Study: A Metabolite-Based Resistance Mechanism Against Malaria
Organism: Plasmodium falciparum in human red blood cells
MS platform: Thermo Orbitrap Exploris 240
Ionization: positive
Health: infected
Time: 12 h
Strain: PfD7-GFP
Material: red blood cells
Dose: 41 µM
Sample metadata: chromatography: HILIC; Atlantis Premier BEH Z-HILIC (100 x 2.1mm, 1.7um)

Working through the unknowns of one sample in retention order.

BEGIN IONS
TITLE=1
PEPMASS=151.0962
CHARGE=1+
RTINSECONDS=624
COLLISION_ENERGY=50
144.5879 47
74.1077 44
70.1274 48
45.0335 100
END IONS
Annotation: Composition C6H15O4+; not identified further. This scan alone may not settle the call.

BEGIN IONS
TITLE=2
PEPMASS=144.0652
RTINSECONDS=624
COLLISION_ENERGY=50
144.0657 34 C6H10NO3+ precursor
100.1129 13
72.0807 100 C4H10N+ loss of C2O3
70.0662 14
END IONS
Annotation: Likely formula C6H9NO3 ([M+H]+, ion C6H10NO3+). The spectrum may be mixed.
Chance of each structure for C6H9NO3 [M+H]+: Trimethadione, CN1C(=O)OC(C)(C)C1=O: 0.12; none of these: 0.88

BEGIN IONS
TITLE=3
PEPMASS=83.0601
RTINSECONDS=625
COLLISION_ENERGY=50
83.0604 29 C4H7N2+ precursor
44.2964 3
42.0337 100 C2H4N+ loss of C2H3N
END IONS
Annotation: Composition C4H7N2+; not identified further. This scan alone may not settle the call.
